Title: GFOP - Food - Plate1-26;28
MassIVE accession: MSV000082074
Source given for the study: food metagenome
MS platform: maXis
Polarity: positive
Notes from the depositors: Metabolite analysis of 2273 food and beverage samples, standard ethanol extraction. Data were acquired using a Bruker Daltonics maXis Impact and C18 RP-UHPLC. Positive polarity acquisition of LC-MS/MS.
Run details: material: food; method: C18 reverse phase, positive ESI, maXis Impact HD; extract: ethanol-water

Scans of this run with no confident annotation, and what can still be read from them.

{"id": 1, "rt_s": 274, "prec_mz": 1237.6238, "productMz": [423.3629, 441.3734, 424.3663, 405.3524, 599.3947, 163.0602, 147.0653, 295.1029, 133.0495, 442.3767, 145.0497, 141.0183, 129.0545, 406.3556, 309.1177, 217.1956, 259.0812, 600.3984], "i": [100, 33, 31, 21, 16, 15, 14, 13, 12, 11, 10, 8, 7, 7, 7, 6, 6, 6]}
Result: [M+H]+ of C59H96O27; a weak lead is CC1OC(OC2C(OC3C(OC4CCC5(C)C(CCC6(C)C5CC=C5C7CC(C)(C)CC(OC8OCC(O)C(O)C8OC8OC(CO)C(O)C(O)C8O)C7(C)CCC56C)C4(C)CO)OC(C(=O)O)C(O)C3O)OC(CO)C(O)C2O)C(O)C(O)C1O or something close to it.
Assigned peaks: m/z 129.0545 C6H9O3+; m/z 133.0495 C5H9O4+; m/z 141.0183 C6H5O4+; m/z 145.0497 C6H9O4+; m/z 147.0653 C6H11O4+; m/z 163.0602 C6H11O5+; m/z 217.1956 C16H25+; m/z 259.0812 C11H15O7+; m/z 295.1029 C11H19O9+; m/z 309.1177 C12H21O9+; m/z 405.3524 C30H45+; m/z 423.3629 C30H47O+; m/z 441.3734 C30H49O2+
Structure candidates for C59H96O27 [M+H]+, most likely first: 0.07 CC1OC(OC2C(OC3C(C(=O)O)OC(OC4CCC5(C)C(CCC6(C)C5CCC57OCC8(CCC(C)(C)CC85)C(O)CC67C)C4(C)C)C(OC4OC(CO)C(OC5OC(CO)C(O)C5O)C(O)C4O)C3O)OC(CO)C(O)C2O)C(O)C(O)C1O; 0.06 CC1OC(OC2C(OC3C(O)C(C(=O)O)OC(OC4CCC5(C)C(CCC6(C)C5CCC57OCC8(CCC(C)(C)CC85)C(O)CC67C)C4(C)C)C3OC3OC(CO)C(OC4OCC(O)C(O)C4O)C(O)C3O)OC(CO)C(O)C2O)C(O)C(O)C1O; 0.04 CC1OC(OC2C(OC3C(OC4CCC5(C)C(CCC6(C)C5CC=C5C7CC(C)(C)CC(OC8OCC(O)C(O)C8OC8OC(CO)C(O)C(O)C8O)C7(C)CCC56C)C4(C)CO)OC(C(=O)O)C(O)C3O)OC(CO)C(O)C2O)C(O)C(O)C1O; 0.83 other

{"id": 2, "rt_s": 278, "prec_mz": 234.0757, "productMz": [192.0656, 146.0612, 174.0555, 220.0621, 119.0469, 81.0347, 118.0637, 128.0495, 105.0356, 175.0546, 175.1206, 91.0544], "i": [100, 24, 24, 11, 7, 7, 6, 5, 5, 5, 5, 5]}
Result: Precursor loses C2H2O to 192.0656, C2H4O2 to 174.0555. Candidate ion formulas, none certain: C12H12NO4+ (score 0.58, explains 46%). If right, neutral C12H11NO4, [M+H]+. Assuming C12H12NO4+: peaks explained: 192.0656 C10H10NO3+, 174.0555 C10H8NO2+, 128.0495 C9H6N+, 91.0544 C7H7+. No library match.

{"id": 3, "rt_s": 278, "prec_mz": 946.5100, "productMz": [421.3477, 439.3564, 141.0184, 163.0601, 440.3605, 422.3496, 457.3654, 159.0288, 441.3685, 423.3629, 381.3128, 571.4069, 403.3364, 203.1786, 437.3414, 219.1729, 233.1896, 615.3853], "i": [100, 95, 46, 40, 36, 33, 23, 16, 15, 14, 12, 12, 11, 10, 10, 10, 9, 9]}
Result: Low-mass fragments fit 141.0184 C6H5O4+. No formula scored well. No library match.

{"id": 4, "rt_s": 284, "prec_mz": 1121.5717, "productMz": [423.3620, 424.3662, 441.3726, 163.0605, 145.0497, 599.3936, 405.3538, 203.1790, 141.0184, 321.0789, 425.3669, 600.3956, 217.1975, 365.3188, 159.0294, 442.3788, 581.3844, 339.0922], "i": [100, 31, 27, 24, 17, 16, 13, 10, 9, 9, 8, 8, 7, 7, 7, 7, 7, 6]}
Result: [M+H]+ of C54H88O24; a weak lead is Camellioside D, CC1(C)CCC2(CO)C(O)CC3(C)C(=CCC4C5(C)CCC(OC6OC(C(=O)O)C(O)C(OC7OC(CO)C(O)C(O)C7OC7OC(CO)C(O)C(O)C7O)C6OC6OC(CO)C(O)C(O)C6O)C(C)(C)C5CCC43C)C2C1 or something close to it.
Assigned peaks: m/z 141.0184 C6H5O4+; m/z 145.0497 C6H9O4+; m/z 159.0294 C6H7O5+; m/z 163.0605 C6H11O5+; m/z 203.1790 C15H23+; m/z 339.0922 C12H19O11+; m/z 423.3620 C30H47O+; m/z 441.3726 C30H49O2+
Structure candidates for C54H88O24 [M+H]+, most likely first: 0.07 Camellioside D, CC1(C)CCC2(CO)C(O)CC3(C)C(=CCC4C5(C)CCC(OC6OC(C(=O)O)C(O)C(OC7OC(CO)C(O)C(O)C7OC7OC(CO)C(O)C(O)C7O)C6OC6OC(CO)C(O)C(O)C6O)C(C)(C)C5CCC43C)C2C1; 0.03 CC1(C)CC(OC2OC(CO)C(O)C(O)C2O)C2(C)CCC3(C)C(=CCC4C5(C)CCC(OC6OC(C(=O)O)C(O)C(O)C6OC6OC(CO)C(O)C(O)C6OC6OC(CO)C(O)C(O)C6O)C(C)(CO)C5CCC43C)C2C1 (in silico); 0.90 other

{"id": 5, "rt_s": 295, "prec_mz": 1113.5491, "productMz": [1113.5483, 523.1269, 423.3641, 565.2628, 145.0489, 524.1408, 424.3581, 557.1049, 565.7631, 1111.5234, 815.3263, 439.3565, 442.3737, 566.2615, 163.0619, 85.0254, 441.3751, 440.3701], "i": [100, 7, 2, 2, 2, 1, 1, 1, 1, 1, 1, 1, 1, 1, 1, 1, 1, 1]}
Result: Composition C53H86NaO23+; not identified further. This ion alone may not settle the call.

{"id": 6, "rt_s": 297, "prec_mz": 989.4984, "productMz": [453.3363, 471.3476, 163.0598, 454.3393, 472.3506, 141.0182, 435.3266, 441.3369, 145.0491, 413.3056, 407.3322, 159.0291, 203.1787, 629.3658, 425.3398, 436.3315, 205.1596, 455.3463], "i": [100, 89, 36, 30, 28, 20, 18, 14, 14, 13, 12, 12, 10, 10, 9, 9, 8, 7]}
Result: [M+H]+ of C48H76O21; a weak lead is CC1(C)CCC2(C(=O)OC3OC(CO)C(O)C(O)C3O)CCC3(C)C(=CCC4C5(C)CC(O)C(OC6OC(C(=O)O)C(O)C(O)C6OC6OC(CO)C(O)C(O)C6O)C(C)(CO)C5CCC43C)C2C1 or something close to it.
Assigned peaks: m/z 141.0182 C6H5O4+; m/z 145.0491 C6H9O4+; m/z 159.0291 C6H7O5+; m/z 163.0598 C6H11O5+; m/z 203.1787 C15H23+; m/z 205.1596 C14H21O+; m/z 407.3322 C29H43O+; m/z 413.3056 C27H41O3+; m/z 425.3398 C29H45O2+; m/z 435.3266 C30H43O2+; m/z 441.3369 C29H45O3+; m/z 453.3363 C30H45O3+; m/z 471.3476 C30H47O4+

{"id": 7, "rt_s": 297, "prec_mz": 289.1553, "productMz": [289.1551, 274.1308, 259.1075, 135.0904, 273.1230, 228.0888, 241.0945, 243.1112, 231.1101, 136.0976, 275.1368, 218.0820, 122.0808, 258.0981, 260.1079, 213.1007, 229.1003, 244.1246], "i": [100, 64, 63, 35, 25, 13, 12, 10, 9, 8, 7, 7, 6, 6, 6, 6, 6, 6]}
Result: C16H21N2O3+; most likely C16H20N2O3 as [M+H]+. No structure assigned.
Assigned peaks: m/z 122.0808 C4H12NO3+; m/z 136.0976 C5H14NO3+; m/z 218.0820 C12H12NO3+ (loss of C4H9N); m/z 228.0888 C13H12N2O2+•; m/z 259.1075 C14H15N2O3+ (loss of C2H6); m/z 273.1230 C15H17N2O3+ (loss of CH4); m/z 274.1308 C15H18N2O3+•; m/z 289.1551 C16H21N2O3+ precursor

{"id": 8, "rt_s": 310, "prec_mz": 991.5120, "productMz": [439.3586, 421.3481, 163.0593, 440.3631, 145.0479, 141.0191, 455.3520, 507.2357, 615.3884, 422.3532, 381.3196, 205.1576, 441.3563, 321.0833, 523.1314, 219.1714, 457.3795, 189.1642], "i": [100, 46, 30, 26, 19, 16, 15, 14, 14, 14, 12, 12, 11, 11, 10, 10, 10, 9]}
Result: [M+H]+ of C48H78O21; a weak lead is CC1OC(OC2C(O)C3(CO)C(O)CC4(C)C(=CCC5C6(C)CCC(OC7OC(C(=O)O)C(O)C(O)C7OC7OC(CO)C(O)C(O)C7O)C(C)(CO)C6CCC54C)C3CC2(C)C)C(O)C(O)C1O or something close to it.
Assigned peaks: m/z 141.0191 C6H5O4+; m/z 163.0593 C6H11O5+; m/z 189.1642 C14H21+; m/z 421.3481 C30H45O+; m/z 439.3586 C30H47O2+; m/z 441.3563 C26H49O5+; m/z 455.3520 C30H47O3+; m/z 615.3884 C36H55O8+

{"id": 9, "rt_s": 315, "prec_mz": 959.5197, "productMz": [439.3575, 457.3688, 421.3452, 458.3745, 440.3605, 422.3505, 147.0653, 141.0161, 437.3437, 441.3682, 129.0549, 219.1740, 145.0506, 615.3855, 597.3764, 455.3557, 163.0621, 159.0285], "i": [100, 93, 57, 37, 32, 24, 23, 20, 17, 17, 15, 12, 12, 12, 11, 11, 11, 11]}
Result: [M+H]+ of C48H78O19; a weak lead is CC1OC(OC2C(OC3C(OC4CCC5(C)C(CCC6(C)C5CC=C5C7CC(C)(CO)CC(O)C7(C)CCC56C)C4(C)CO)OC(C(=O)O)C(O)C3O)OC(CO)C(O)C2O)C(O)C(O)C1O or something close to it.
Assigned peaks: m/z 129.0549 C6H9O3+; m/z 147.0653 C6H11O4+; m/z 159.0285 C6H7O5+; m/z 219.1740 C15H23O+; m/z 421.3452 C30H45O+; m/z 439.3575 C30H47O2+; m/z 457.3688 C30H49O3+; m/z 597.3764 C36H53O7+
Structure candidates for C48H78O19 [M+H]+, most likely first: 0.26 CC1OC(OC2C(OC3C(OC4CCC5(C)C(CCC6(C)C5CC=C5C7CC(C)(CO)CC(O)C7(C)CCC56C)C4(C)CO)OC(C(=O)O)C(O)C3O)OC(CO)C(O)C2O)C(O)C(O)C1O; 0.11 soyasaponin A3, CC1OC(OC2C(OC3C(OC4CCC5(C)C(CCC6(C)C5CC=C5C7CC(C)(C)C(O)C(O)C7(C)CCC56C)C4(C)CO)OC(C(=O)O)C(O)C3O)OC(CO)C(O)C2O)C(O)C(O)C1O; 0.05 CC1OC(OC2C(OC3C(OC4CCC5(C)C(CCC6(C)C5CC=C5C7CC(C)(CO)C(C)C(O)C7(C)CCC56C)C4CO)OC(C(=O)O)C(O)C3O)OC(CO)C(O)C2O)C(O)C(O)C1O; 0.58 other

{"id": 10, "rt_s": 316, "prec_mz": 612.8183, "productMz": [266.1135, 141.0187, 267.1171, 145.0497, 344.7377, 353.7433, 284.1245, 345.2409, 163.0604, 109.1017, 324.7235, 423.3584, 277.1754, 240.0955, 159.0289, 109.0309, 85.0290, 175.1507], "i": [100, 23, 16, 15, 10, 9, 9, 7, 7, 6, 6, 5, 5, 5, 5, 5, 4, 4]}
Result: Low-mass fragments fit 163.0604 C6H11O5+, 145.0497 C6H9O4+, 141.0187 C6H5O4+, 109.1017 C8H13+. No formula scored well. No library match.

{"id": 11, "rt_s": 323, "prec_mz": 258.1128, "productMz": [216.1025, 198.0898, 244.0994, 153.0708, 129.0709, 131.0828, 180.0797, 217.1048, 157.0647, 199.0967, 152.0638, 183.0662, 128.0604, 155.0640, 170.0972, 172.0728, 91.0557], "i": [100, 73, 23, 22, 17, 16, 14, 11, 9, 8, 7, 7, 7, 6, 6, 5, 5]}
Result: Tentative composition C15H16NO3+. This ion alone may not settle the call.

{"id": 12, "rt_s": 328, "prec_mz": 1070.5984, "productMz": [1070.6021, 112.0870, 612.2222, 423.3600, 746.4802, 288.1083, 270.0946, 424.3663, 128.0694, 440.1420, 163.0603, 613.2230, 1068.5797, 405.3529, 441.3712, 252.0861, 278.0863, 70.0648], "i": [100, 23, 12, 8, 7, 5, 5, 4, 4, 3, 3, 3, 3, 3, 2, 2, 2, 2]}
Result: Low-mass fragments fit 163.0603 C6H11O5+, 112.0870 C5H10N3+, 70.0648 C4H8N+. No formula scored well. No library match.

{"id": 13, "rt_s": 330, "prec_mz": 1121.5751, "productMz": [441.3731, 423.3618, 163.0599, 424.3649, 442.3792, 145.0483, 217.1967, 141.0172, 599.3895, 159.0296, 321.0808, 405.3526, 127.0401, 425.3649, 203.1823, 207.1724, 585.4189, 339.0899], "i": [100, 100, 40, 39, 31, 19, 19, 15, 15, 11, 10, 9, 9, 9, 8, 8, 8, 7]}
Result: [M+H]+ of C54H88O24; a weak lead is Camellioside D, CC1(C)CCC2(CO)C(O)CC3(C)C(=CCC4C5(C)CCC(OC6OC(C(=O)O)C(O)C(OC7OC(CO)C(O)C(O)C7OC7OC(CO)C(O)C(O)C7O)C6OC6OC(CO)C(O)C(O)C6O)C(C)(C)C5CCC43C)C2C1 or something close to it.
Assigned peaks: m/z 159.0296 C6H7O5+; m/z 163.0599 C6H11O5+; m/z 321.0808 C12H17O10+; m/z 405.3526 C30H45+; m/z 423.3618 C30H47O+; m/z 441.3731 C30H49O2+
Structure candidates for C54H88O24 [M+H]+, most likely first: 0.07 Camellioside D, CC1(C)CCC2(CO)C(O)CC3(C)C(=CCC4C5(C)CCC(OC6OC(C(=O)O)C(O)C(OC7OC(CO)C(O)C(O)C7OC7OC(CO)C(O)C(O)C7O)C6OC6OC(CO)C(O)C(O)C6O)C(C)(C)C5CCC43C)C2C1; 0.03 CC1(C)CC(OC2OC(CO)C(O)C(O)C2O)C2(C)CCC3(C)C(=CCC4C5(C)CCC(OC6OC(C(=O)O)C(O)C(O)C6OC6OC(CO)C(O)C(O)C6OC6OC(CO)C(O)C(O)C6O)C(C)(CO)C5CCC43C)C2C1 (in silico); 0.90 other

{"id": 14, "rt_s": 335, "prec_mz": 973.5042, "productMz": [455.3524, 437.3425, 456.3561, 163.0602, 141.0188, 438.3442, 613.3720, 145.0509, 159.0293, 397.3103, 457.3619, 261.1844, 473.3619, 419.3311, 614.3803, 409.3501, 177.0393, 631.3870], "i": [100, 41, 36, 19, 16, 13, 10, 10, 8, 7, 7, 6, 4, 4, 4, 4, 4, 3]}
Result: [M+H]+ of C48H76O20; a weak lead is CC1(C)CCC2(C(=O)OC3OC(CO)C(O)C(O)C3O)CCC3(C)C(=CCC4C5(C)CCC(OC6OC(C(=O)O)C(O)C(O)C6OC6OC(CO)C(O)C(O)C6O)C(C)(CO)C5CCC43C)C2C1 or something close to it.
Assigned peaks: m/z 141.0188 C6H5O4+; m/z 159.0293 C6H7O5+; m/z 163.0602 C6H11O5+; m/z 261.1844 C17H25O2+; m/z 397.3103 C27H41O2+; m/z 419.3311 C30H43O+; m/z 437.3425 C30H45O2+; m/z 455.3524 C30H47O3+; m/z 473.3619 C30H49O4+; m/z 613.3720 C36H53O8+

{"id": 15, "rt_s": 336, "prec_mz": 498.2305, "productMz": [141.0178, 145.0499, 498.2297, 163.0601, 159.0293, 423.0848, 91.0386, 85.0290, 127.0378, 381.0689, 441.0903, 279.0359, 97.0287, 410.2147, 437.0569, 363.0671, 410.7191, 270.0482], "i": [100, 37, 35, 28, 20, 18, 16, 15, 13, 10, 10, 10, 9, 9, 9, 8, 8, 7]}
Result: Low-mass fragments fit 145.0499 C6H9O4+, 97.0287 C5H5O2+, 91.0386 C3H7O3+, 85.0290 C4H5O2+. No formula scored well. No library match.

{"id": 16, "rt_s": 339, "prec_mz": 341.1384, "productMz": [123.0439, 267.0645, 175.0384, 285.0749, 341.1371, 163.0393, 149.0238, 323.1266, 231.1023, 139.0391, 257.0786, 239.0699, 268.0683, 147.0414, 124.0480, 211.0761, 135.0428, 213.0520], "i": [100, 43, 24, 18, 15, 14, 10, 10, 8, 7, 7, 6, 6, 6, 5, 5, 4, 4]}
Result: [M+H]+ of C20H20O5; a weak lead is 5-Deoxykievitone, CC(C)=CCc1c(O)ccc2c1OCC(c1ccc(O)cc1O)C2=O or something close to it.
Assigned peaks: m/z 123.0439 C7H7O2+; m/z 139.0391 C7H7O3+; m/z 149.0238 C8H5O3+; m/z 163.0393 C9H7O3+; m/z 175.0384 C10H7O3+; m/z 211.0761 C14H11O2+; m/z 231.1023 C14H15O3+; m/z 239.0699 C15H11O3+; m/z 267.0645 C16H11O4+ (loss of C4H10O); m/z 285.0749 C16H13O5+ (loss of C4H8); m/z 323.1266 C20H19O4+ (loss of H2O); m/z 341.1371 C20H21O5+ precursor
Structure candidates for C20H20O5 [M+H]+, most likely first: 0.24 5-Deoxykievitone, CC(C)=CCc1c(O)ccc2c1OCC(c1ccc(O)cc1O)C2=O; 0.05 CC(C)=CCc1c(O)ccc2c1OC(=O)C(c1ccc(O)cc1O)C2; 0.04 2'-hydroxyneobavaisoflavanone, CC(C)=CCc1c(O)ccc(C2COc3cc(O)ccc3C2=O)c1O; 0.03 CC(C)=CCc1cc2c(cc1O)OCC(c1ccc(O)cc1O)C2=O; 0.64 other

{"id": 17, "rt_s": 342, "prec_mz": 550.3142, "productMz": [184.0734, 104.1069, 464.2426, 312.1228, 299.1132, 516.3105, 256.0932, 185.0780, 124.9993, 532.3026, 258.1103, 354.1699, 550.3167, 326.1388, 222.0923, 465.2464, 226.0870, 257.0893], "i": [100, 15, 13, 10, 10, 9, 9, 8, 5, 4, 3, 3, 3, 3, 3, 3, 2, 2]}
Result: Tentatively the lipid LPC 18:3;O2 (C26H48NO9P, [M+H]+).
Assigned peaks: m/z 104.1069 C5H14NO+; m/z 124.9993 C2H6O4P+; m/z 184.0734 C5H15NO4P+; m/z 464.2426 C21H39NO8P+ (loss of C5H10O); m/z 532.3026 C26H47NO8P+ (loss of H2O); m/z 550.3167 C26H49NO9P+ precursor

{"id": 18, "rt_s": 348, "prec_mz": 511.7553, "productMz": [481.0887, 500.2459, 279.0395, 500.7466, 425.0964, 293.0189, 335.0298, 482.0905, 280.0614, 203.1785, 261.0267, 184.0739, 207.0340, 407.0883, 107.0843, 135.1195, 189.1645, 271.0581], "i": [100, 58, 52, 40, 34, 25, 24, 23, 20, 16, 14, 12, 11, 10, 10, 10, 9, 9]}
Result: No formula scored well. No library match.

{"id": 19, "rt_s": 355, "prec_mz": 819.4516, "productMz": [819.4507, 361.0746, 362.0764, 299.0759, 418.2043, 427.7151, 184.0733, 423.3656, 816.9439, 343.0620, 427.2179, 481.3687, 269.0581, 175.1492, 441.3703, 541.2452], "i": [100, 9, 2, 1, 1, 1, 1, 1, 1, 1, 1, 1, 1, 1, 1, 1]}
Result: [M+Na]+ of C42H68O14; a weak lead is Soyasaponin III, CC1(C)CC(O)C2(C)CCC3(C)C(=CCC4C5(C)CCC(OC6OC(C(=O)O)C(O)C(O)C6OC6OC(CO)C(O)C(O)C6O)C(C)(CO)C5CCC43C)C2C1 or something close to it.
Assigned peaks: m/z 175.1492 C13H19+; m/z 299.0759 C13H15O8+; m/z 361.0746 C12H18NaO11+; m/z 427.2179 C18H35O11+; m/z 441.3703 C28H50NaO2+; m/z 481.3687 C32H49O3+; m/z 541.2452 C21H42NaO14+; m/z 819.4507 C42H68NaO14+ precursor
Structure candidates for C42H68O14 [M+Na]+, most likely first: 0.55 Soyasaponin III, CC1(C)CC(O)C2(C)CCC3(C)C(=CCC4C5(C)CCC(OC6OC(C(=O)O)C(O)C(O)C6OC6OC(CO)C(O)C(O)C6O)C(C)(CO)C5CCC43C)C2C1; 0.06 CC1(C)CC2C3=CCC4C5(C)CCC(OC6OC(C(=O)O)C(O)C(O)C6OC6OC(CO)C(O)C(O)C6O)C(C)(CO)C5CCC4(C)C3(C)CCC2(C)CC1O; 0.06 CC1(C)CCC2(CO)C(O)CC3(C)C(=CCC4C5(C)CCC(OC6OC(C(=O)O)C(O)C(O)C6OC6OC(CO)C(O)C(O)C6O)C(C)(C)C5CCC43C)C2C1; 0.33 other

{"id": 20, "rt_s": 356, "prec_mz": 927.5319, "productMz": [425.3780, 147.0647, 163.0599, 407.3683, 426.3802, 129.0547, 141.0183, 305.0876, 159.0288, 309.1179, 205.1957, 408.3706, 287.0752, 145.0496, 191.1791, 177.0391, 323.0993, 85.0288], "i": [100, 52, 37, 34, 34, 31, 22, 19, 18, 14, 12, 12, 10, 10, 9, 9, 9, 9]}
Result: C48H79O17+; most likely C48H78O17 as [M+H]+. No structure assigned. Likely class: Organooxygen compounds.
Assigned peaks: m/z 85.0288 C4H5O2+; m/z 129.0547 C6H9O3+; m/z 141.0183 C6H5O4+; m/z 145.0496 C6H9O4+; m/z 147.0647 C6H11O4+; m/z 159.0288 C6H7O5+; m/z 163.0599 C6H11O5+; m/z 177.0391 C6H9O6+; m/z 191.1791 C14H23+; m/z 205.1957 C15H25+; m/z 287.0752 C12H15O8+; m/z 305.0876 C12H17O9+; m/z 309.1179 C12H21O9+; m/z 407.3683 C30H47+; m/z 425.3780 C30H49O+
Structure candidates for C48H78O17 [M+H]+, most likely first: 0.30 CC1OC(OC2C(OC3C(OC4CCC5(C)C(CCC6(C)C5CC=C5C7CC(C)(C)CC(O)C7(C)CCC56C)C4(C)C)OC(C(=O)O)C(O)C3O)OC(CO)C(O)C2O)C(O)C(O)C1O; 0.70 other

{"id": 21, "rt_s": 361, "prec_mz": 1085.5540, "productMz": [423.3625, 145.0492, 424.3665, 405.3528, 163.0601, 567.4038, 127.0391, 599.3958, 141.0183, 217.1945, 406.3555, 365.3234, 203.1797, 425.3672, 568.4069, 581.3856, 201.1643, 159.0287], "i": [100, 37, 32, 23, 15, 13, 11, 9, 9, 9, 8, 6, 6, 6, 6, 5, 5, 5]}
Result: [M+H]+ of C54H84O22; probably CC1=C(O)C(=O)CC(OC2CC(C)(C)CC3C4=CCC5C6(C)CCC(OC7OC(C(=O)O)C(O)C(O)C7OC7OC(CO)C(O)C(O)C7OC7OC(CO)C(O)C(O)C7O)C(C)(CO)C6CCC5(C)C4(C)CCC23C)O1 or a near isomer. Likely class: Prenol lipids.
Assigned peaks: m/z 127.0391 C6H7O3+; m/z 141.0183 C6H5O4+; m/z 145.0492 C6H9O4+; m/z 159.0287 C6H7O5+; m/z 163.0601 C6H11O5+; m/z 201.1643 C15H21+; m/z 203.1797 C15H23+; m/z 217.1945 C16H25+; m/z 405.3528 C30H45+; m/z 423.3625 C30H47O+; m/z 599.3958 C36H55O7+
Structure candidates for C54H84O22 [M+H]+, most likely first: 0.70 CC1=C(O)C(=O)CC(OC2CC(C)(C)CC3C4=CCC5C6(C)CCC(OC7OC(C(=O)O)C(O)C(O)C7OC7OC(CO)C(O)C(O)C7OC7OC(CO)C(O)C(O)C7O)C(C)(CO)C6CCC5(C)C4(C)CCC23C)O1; 0.07 CC1=C(O)C(=O)CC(OC23CCC(C)(C)CC2C2=CCC4C5(C)CCC(OC6OC(C(=O)O)C(O)C(O)C6OC6OC(CO)C(O)C(O)C6OC6OC(CO)C(O)C(O)C6O)C(C)(CO)C5CCC4(C)C2(C)CC3C)O1; 0.23 other

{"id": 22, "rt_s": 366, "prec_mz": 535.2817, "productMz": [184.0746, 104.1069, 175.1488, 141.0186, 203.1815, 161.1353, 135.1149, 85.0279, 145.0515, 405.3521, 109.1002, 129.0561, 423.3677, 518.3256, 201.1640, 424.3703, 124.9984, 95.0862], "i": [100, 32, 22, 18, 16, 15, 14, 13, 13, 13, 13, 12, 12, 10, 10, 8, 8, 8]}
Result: Low-mass fragments fit 141.0186 C6H5O4+, 104.1069 C5H14NO+, 95.0862 C7H11+, 85.0279 C4H5O2+. No formula scored well. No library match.

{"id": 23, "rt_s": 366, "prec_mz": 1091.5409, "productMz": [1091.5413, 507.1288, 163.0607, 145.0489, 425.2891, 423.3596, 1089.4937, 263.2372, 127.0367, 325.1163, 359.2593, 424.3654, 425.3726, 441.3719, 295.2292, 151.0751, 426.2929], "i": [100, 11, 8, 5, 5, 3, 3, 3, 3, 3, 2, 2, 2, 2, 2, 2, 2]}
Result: [M+Na]+ of C54H84O21; a weak lead is Soyasaponin bg, CC1=C(O)C(=O)CC(OC2CC(C)(C)CC3C4=CCC5C6(C)CCC(OC7OC(C(=O)O)C(O)C(O)C7OC7OC(CO)C(O)C(O)C7OC7OC(C)C(O)C(O)C7O)C(C)(CO)C6CCC5(C)C4(C)CCC23C)O1 or something close to it.
Assigned peaks: m/z 127.0367 C4H8NaO3+; m/z 145.0489 C6H9O4+; m/z 151.0751 C9H11O2+; m/z 163.0607 C6H11O5+; m/z 263.2372 C18H31O+; m/z 359.2593 C23H35O3+; m/z 423.3596 C28H48NaO+; m/z 507.1288 C27H23O10+; m/z 1091.5413 C54H84NaO21+ precursor
Structure candidates for C54H84O21 [M+Na]+, most likely first: 0.70 Soyasaponin bg, CC1=C(O)C(=O)CC(OC2CC(C)(C)CC3C4=CCC5C6(C)CCC(OC7OC(C(=O)O)C(O)C(O)C7OC7OC(CO)C(O)C(O)C7OC7OC(C)C(O)C(O)C7O)C(C)(CO)C6CCC5(C)C4(C)CCC23C)O1; 0.30 other

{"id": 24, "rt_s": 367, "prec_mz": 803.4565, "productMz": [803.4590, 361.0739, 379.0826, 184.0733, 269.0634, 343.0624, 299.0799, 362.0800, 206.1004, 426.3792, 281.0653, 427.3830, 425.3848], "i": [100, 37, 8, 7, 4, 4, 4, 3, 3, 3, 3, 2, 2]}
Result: [M+Na]+ of C42H68O13; a weak lead is CC1(C)CCC2(C)C(O)CC3(C)C(=CCC4C5(C)CCC(OC6OC(C(=O)O)C(O)C(O)C6OC6OC(CO)C(O)C(O)C6O)C(C)(C)C5CCC43C)C2C1 or something close to it.
Assigned peaks: m/z 184.0733 C9H12O4+•; m/z 269.0634 C10H14NaO7+; m/z 281.0653 C13H13O7+; m/z 343.0624 C12H16NaO10+; m/z 361.0739 C12H18NaO11+; m/z 379.0826 C21H15O7+; m/z 803.4590 C42H68NaO13+ precursor
Structure candidates for C42H68O13 [M+Na]+, most likely first: 0.30 Azukisaponin I, CC1(C)CC(O)C2(C)CCC3(C)C(=CCC4C5(C)CCC(OC6OC(C(=O)O)C(O)C(O)C6OC6OC(CO)C(O)C(O)C6O)C(C)(C)C5CCC43C)C2C1; 0.12 CC1(C)CCC2(C)C(O)CC3(C)C(=CCC4C5(C)CCC(OC6OC(C(=O)O)C(O)C(O)C6OC6OC(CO)C(O)C(O)C6O)C(C)(C)C5CCC43C)C2C1; 0.10 CC1(C)CCC2(CO)CCC3(C)C(=CCC4C5(C)CCC(OC6OC(C(=O)O)C(O)C(O)C6OC6OC(CO)C(O)C(O)C6O)C(C)(C)C5CCC43C)C2C1; 0.48 other

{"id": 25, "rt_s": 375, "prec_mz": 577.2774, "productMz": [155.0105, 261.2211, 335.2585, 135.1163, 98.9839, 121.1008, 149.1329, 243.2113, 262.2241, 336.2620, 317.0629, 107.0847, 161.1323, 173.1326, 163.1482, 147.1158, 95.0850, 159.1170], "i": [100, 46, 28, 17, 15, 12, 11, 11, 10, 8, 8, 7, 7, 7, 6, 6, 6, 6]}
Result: Tentative composition C27H46O11P+.
Assigned peaks: m/z 95.0850 C7H11+; m/z 98.9839 H4O4P+; m/z 107.0847 C8H11+; m/z 121.1008 C9H13+; m/z 135.1163 C10H15+; m/z 149.1329 C11H17+; m/z 155.0105 C3H8O5P+; m/z 159.1170 C12H15+; m/z 161.1323 C12H17+; m/z 163.1482 C12H19+; m/z 173.1326 C13H17+; m/z 243.2113 C18H27+; m/z 261.2211 C18H29O+; m/z 317.0629 C9H18O10P+; m/z 335.2585 C21H35O3+
